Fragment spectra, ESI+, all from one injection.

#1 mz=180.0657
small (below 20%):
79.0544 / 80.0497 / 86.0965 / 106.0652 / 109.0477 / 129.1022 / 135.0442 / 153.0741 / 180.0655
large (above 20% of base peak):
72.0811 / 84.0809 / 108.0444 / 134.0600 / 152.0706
Ion formula probably C9H10NO3+. This scan alone may not settle the call. (p = 0.89). tR 82 s.
Candidates, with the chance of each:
  0.07 2-[2-formyl-5-(hydroxymethyl)pyrrol-1-yl]propanoic acid, CC(C(=O)O)n1c(C=O)ccc1CO as [M+H-H2O]+ (in silico)
  0.03 CC1C(=O)OCc2ccc(C=O)n21 as [M+H]+
  0.90 not listed
Peak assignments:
  m/z 180.0655 C9H10NO3+ precursor
  m/z 152.0706 C8H10NO2+ (loss of CO)
  m/z 135.0442 C8H7O2+ (loss of CH3NO)
  m/z 134.0600 C8H8NO+ (loss of CH2O2)
  m/z 108.0444 C6H6NO+ (loss of C3H4O2)
  m/z 106.0652 C7H8N+ (loss of C2H2O3)
  m/z 80.0497 C5H6N+
  m/z 79.0544 C6H7+

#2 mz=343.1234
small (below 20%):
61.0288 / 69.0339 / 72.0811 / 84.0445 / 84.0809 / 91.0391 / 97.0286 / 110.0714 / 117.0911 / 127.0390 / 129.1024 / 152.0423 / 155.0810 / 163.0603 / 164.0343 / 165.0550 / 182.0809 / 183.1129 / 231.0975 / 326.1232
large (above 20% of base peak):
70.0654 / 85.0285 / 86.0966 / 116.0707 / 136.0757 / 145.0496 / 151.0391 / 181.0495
Precursor loses C6H12O6 to 163.0603. Low-mass fragments fit 129.1024 C6H13N2O+, 117.0911 C6H13O2+, 116.0707 C5H10NO2+, 97.0286 C5H5O2+, 91.0391 C3H7O3+, 86.0966 C5H12N+, 85.0285 C4H5O2+, 84.0809 C5H10N+, 84.0445 C4H6NO+, 72.0811 C4H10N+, 70.0654 C4H8N+, 69.0339 C4H5O+, 61.0288 C2H5O2+. Often a marker: 86.0966 (leucine or isoleucine immonium), 70.0654 (proline immonium); isomers are possible. tR 52 s.

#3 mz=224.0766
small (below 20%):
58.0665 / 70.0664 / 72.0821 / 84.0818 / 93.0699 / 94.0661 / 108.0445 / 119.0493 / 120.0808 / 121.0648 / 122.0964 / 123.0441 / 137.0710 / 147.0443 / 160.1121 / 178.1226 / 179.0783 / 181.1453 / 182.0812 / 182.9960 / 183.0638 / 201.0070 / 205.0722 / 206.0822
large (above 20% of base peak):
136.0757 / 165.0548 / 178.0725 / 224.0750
Ion formula probably C7H14NO7+. Possibly formed in the source. tR 49 s.

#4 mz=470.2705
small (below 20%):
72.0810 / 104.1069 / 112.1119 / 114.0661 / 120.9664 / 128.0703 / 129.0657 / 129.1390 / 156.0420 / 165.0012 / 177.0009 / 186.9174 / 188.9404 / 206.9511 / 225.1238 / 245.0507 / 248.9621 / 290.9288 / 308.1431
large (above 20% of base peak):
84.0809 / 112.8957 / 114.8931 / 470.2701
Low-mass fragments fit 129.1390 C7H17N2+, 129.0657 C5H9N2O2+, 114.0661 C4H8N3O+, 112.1119 C7H14N+, 104.1069 C5H14NO+, 84.0809 C5H10N+, 72.0810 C4H10N+. Often a marker: 84.0809 (lysine or pipecolate immonium); isomers are possible. tR 16 s.

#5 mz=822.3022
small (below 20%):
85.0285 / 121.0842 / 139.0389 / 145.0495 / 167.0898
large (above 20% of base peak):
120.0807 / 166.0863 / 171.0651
Low-mass fragments fit 120.0807 C8H10N+, 85.0285 C4H5O2+. Often a marker: 120.0807 (phenylalanine immonium); isomers are possible. tR 32 s.

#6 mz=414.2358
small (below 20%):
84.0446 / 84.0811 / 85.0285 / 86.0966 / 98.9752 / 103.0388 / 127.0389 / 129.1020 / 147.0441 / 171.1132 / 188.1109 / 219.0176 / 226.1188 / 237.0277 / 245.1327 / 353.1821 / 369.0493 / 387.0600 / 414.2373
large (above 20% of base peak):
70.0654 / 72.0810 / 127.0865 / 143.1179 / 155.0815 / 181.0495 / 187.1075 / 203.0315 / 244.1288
[M+H]+ of C18H31N5O6; a weak lead is CC(N)C(=O)NC(C(=O)NCC(=O)N1CCCC1C(=O)NC(C)C(=O)O)C(C)C or something close to it. Class: Polypeptides. (p = 0.51). tR 45 s.
Candidates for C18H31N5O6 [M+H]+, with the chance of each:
  0.39 CC(N)C(=O)NC(C(=O)NCC(=O)N1CCCC1C(=O)NC(C)C(=O)O)C(C)C
  0.03 CC(NC(=O)C1CCCN1C(=O)CNC(=O)C(C)NC(=O)C(N)C(C)C)C(=O)O (in silico)
  0.58 not listed
Peak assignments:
  m/z 414.2373 C18H32N5O6+ precursor
  m/z 353.1821 C16H25N4O5+ (loss of C2H7NO)
  m/z 244.1288 C10H18N3O4+
  m/z 226.1188 C10H16N3O3+
  m/z 203.0315 C9H5N3O3+•
  m/z 187.1075 C8H15N2O3+
  m/z 181.0495 C9H9O4+
  m/z 171.1132 C8H15N2O2+
  m/z 155.0815 C7H11N2O2+
  m/z 147.0441 C9H7O2+
  m/z 143.1179 C7H15N2O+
  m/z 129.1020 C6H13N2O+
  m/z 127.0865 C6H11N2O+
  m/z 127.0389 C6H7O3+
  m/z 103.0388 C4H7O3+
  m/z 86.0966 C5H12N+
  m/z 85.0285 C4H5O2+
  m/z 84.0811 C5H10N+
  m/z 84.0446 C4H6NO+
  m/z 72.0810 C4H10N+
  m/z 70.0654 C4H8N+

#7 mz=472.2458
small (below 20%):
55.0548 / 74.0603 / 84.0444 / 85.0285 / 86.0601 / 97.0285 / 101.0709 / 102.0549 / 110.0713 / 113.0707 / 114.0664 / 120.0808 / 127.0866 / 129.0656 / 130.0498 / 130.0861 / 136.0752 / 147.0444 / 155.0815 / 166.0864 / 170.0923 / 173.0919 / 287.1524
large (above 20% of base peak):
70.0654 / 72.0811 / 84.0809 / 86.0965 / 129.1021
Low-mass fragments fit 173.0919 C7H13N2O3+, 130.0498 C5H8NO3+, 120.0808 C8H10N+, 113.0707 C5H9N2O+, 102.0549 C4H8NO2+, 101.0709 C4H9N2O+, 97.0285 C5H5O2+, 86.0965 C5H12N+, 86.0601 C4H8NO+, 85.0285 C4H5O2+, 84.0809 C5H10N+, 84.0444 C4H6NO+, 74.0603 C3H8NO+, 72.0811 C4H10N+, 70.0654 C4H8N+, 55.0548 C4H7+. Often a marker: 86.0965 (leucine or isoleucine immonium), 84.0809 (lysine or pipecolate immonium), 84.0444 (glutamate or glutamine fragment); isomers are possible. tR 95 s.

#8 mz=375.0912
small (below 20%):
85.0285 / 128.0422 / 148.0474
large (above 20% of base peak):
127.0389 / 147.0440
Candidate ion formulas, none certain: C14H14F3N4O5+ (100% of fragment height). Low-mass fragments fit 85.0285 C4H5O2+. tR 96 s.

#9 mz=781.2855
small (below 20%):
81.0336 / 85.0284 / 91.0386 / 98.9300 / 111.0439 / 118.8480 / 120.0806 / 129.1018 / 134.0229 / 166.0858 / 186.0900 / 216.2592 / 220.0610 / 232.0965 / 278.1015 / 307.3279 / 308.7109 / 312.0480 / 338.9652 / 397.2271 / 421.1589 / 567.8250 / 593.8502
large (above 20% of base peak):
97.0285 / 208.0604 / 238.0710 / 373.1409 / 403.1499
Low-mass fragments fit 120.0806 C8H10N+, 97.0285 C5H5O2+, 91.0386 C3H7O3+, 85.0284 C4H5O2+, 81.0336 C5H5O+. tR 71 s.

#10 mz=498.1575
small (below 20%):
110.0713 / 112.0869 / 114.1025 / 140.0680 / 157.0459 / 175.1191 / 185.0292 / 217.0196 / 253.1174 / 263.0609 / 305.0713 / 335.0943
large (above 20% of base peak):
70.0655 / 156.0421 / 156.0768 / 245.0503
Low-mass fragments fit 70.0655 C4H8N+. Often a marker: 70.0655 (proline immonium); isomers are possible. tR 19 s.

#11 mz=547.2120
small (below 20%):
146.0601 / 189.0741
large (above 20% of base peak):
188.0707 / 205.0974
Ion formula probably C23H35N2O13+. This ion alone may not settle the call. (p = 0.74). tR 55 s.
Peak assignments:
  m/z 205.0974 C11H13N2O2+
  m/z 188.0707 C11H10NO2+
  m/z 146.0601 C9H8NO+

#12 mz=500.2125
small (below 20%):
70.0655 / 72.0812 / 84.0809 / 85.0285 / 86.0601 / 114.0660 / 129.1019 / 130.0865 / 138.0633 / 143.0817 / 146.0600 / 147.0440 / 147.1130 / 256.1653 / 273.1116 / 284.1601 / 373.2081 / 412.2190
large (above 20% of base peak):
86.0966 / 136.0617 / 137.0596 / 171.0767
Composition C23H34NO11+; not identified further. This scan alone may not settle the call. (p = 0.95). tR 68 s.
Peak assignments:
  m/z 373.2081 C18H31NO7+•
  m/z 273.1116 C16H17O4+
  m/z 147.0440 C9H7O2+
  m/z 137.0596 C8H9O2+
  m/z 85.0285 C4H5O2+

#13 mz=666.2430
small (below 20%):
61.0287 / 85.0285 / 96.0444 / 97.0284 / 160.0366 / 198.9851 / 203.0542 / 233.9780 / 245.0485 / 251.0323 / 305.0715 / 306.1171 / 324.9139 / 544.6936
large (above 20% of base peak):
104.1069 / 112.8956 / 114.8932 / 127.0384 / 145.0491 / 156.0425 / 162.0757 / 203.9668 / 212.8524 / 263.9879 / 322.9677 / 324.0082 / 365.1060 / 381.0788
Low-mass fragments fit 104.1069 C5H14NO+, 85.0285 C4H5O2+, 61.0287 C2H5O2+. Often a marker: 104.1069 (choline); isomers are possible. tR 15 s.

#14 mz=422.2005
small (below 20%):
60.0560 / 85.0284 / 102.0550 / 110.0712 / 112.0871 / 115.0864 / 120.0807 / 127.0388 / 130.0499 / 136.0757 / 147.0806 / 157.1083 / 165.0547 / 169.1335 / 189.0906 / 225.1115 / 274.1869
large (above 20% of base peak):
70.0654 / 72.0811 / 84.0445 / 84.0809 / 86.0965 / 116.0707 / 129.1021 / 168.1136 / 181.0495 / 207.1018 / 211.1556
Ion formula probably C17H29N5NaO6+. This ion alone may not settle the call. (p = 0.82). tR 86 s.
Peak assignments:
  m/z 274.1869 C11H24N5O3+
  m/z 211.1556 C10H19N4O+
  m/z 207.1018 C12H15O3+
  m/z 189.0906 C12H13O2+
  m/z 169.1335 C9H17N2O+
  m/z 168.1136 C8H14N3O+
  m/z 165.0547 C9H9O3+
  m/z 157.1083 C6H13N4O+
  m/z 147.0806 C10H11O+
  m/z 136.0757 C8H10NO+
  m/z 130.0499 C5H8NO3+
  m/z 129.1021 C6H13N2O+
  m/z 127.0388 C6H7O3+
  m/z 120.0807 C8H10N+
  m/z 116.0707 C5H10NO2+
  m/z 115.0864 C5H11N2O+
  m/z 112.0871 C5H10N3+
  m/z 110.0712 C5H8N3+
  m/z 102.0550 C4H8NO2+
  m/z 86.0965 C5H12N+
  m/z 85.0284 C4H5O2+
  m/z 84.0809 C5H10N+
  m/z 84.0445 C4H6NO+
  m/z 72.0811 C4H10N+
  m/z 70.0654 C4H8N+

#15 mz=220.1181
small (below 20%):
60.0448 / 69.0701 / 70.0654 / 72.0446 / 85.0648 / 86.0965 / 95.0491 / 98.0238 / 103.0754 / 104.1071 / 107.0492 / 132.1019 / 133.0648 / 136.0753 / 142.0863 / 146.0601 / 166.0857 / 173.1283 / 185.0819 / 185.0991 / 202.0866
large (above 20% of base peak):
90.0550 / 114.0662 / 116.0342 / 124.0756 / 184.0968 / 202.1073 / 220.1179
[M+H]+ of C9H17NO5, probably pantothenic acid, CC(C)(CO)C(O)C(=O)NCCC(=O)O. Class: Organooxygen compounds. (p = 0.87). tR 45 s.
Candidates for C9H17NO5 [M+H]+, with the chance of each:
  0.87 pantothenic acid, CC(C)(CO)C(O)C(=O)NCCC(=O)O
  0.13 not listed
Peak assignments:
  m/z 220.1179 C9H18NO5+ precursor
  m/z 202.1073 C9H16NO4+ (loss of H2O)
  m/z 184.0968 C9H14NO3+ (loss of 2 H2O)
  m/z 166.0857 C9H12NO2+ (loss of 3 H2O)
  m/z 142.0863 C7H12NO2+ (loss of C2H6O3)
  m/z 136.0753 C8H10NO+ (loss of CH8O4)
  m/z 132.1019 C6H14NO2+ (loss of C3H4O3)
  m/z 124.0756 C7H10NO+ (loss of C2H8O4)
  m/z 116.0342 C4H6NO3+ (*C(=O)NCCC(=O)O)
  m/z 107.0492 C7H7O+
  m/z 104.1071 C5H14NO+
  m/z 103.0754 C5H11O2+ (*C(O)C(C)(C)CO)
  m/z 98.0238 C4H4NO2+
  m/z 95.0491 C6H7O+
  m/z 90.0550 C3H8NO2+
  m/z 86.0965 C5H12N+
  m/z 85.0648 C5H9O+
  m/z 72.0446 C3H6NO+
  m/z 70.0654 C4H8N+
  m/z 69.0701 C5H9+
  m/z 60.0448 C2H6NO+

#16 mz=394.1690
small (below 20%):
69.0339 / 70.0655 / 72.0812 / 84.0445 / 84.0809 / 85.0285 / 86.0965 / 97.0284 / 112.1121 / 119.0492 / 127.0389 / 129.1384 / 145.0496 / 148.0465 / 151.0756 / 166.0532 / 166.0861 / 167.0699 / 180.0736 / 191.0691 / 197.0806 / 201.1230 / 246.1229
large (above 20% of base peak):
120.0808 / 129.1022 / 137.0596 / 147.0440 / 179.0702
Ion formula probably C16H28NO10+. (p = 0.76). tR 30 s.
Peak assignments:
  m/z 197.0806 C10H13O4+
  m/z 179.0702 C10H11O3+
  m/z 167.0699 C9H11O3+
  m/z 166.0861 C9H12NO2+
  m/z 151.0756 C9H11O2+
  m/z 147.0440 C9H7O2+
  m/z 145.0496 C6H9O4+
  m/z 137.0596 C8H9O2+
  m/z 127.0389 C6H7O3+
  m/z 119.0492 C8H7O+
  m/z 97.0284 C5H5O2+
  m/z 85.0285 C4H5O2+
  m/z 69.0339 C4H5O+

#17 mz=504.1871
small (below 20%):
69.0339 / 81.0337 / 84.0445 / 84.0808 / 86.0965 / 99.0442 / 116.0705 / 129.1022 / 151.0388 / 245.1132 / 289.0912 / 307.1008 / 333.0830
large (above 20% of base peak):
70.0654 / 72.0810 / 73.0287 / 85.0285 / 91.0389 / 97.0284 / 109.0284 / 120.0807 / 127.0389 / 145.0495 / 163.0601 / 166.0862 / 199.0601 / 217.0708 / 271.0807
Candidate ion formulas, none certain: C25H30NO10+ (96% of fragment height). Low-mass fragments fit 120.0807 C8H10N+, 116.0705 C5H10NO2+, 99.0442 C5H7O2+, 91.0389 C3H7O3+, 86.0965 C5H12N+, 85.0285 C4H5O2+, 84.0808 C5H10N+, 84.0445 C4H6NO+, 81.0337 C5H5O+, 73.0287 C3H5O2+, 72.0810 C4H10N+, 70.0654 C4H8N+, 69.0339 C4H5O+. Often a marker: 120.0807 (phenylalanine immonium), 70.0654 (proline immonium); isomers are possible. tR 30 s.

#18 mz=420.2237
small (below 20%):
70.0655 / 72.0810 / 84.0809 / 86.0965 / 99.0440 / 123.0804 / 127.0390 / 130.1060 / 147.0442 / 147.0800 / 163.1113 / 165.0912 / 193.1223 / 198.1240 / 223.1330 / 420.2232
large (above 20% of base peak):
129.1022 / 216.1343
Low-mass fragments fit 86.0965 C5H12N+, 84.0809 C5H10N+, 72.0810 C4H10N+, 70.0655 C4H8N+. Often a marker: 86.0965 (leucine or isoleucine immonium), 84.0809 (lysine or pipecolate immonium); isomers are possible. tR 48 s.

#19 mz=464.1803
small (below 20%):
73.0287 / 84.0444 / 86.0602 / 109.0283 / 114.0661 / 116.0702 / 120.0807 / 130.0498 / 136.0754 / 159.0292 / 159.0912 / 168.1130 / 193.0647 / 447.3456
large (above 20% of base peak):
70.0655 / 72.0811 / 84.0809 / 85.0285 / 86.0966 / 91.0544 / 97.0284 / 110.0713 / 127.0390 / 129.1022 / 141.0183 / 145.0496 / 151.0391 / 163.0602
Candidate ion formulas, none certain: C25H26N3O6+ (100% of fragment height). Low-mass fragments fit 159.0912 C10H11N2+, 130.0498 C5H8NO3+, 127.0390 C6H7O3+, 120.0807 C8H10N+, 116.0702 C5H10NO2+, 114.0661 C4H8N3O+, 91.0544 C7H7+, 86.0966 C5H12N+, 86.0602 C4H8NO+, 85.0285 C4H5O2+, 84.0809 C5H10N+, 84.0444 C4H6NO+, 73.0287 C3H5O2+, 72.0811 C4H10N+, 70.0655 C4H8N+. Often a marker: 120.0807 (phenylalanine immonium), 91.0544 (benzyl or tropylium), 86.0966 (leucine or isoleucine immonium); isomers are possible. tR 85 s.

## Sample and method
Species: Mus musculus
Instrument: Q Exactive
Study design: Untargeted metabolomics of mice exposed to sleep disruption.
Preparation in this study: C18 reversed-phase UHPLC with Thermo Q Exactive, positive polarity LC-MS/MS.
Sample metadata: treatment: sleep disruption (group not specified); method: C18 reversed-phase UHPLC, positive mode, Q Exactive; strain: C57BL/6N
Data set: ONR MouseStudy
Repository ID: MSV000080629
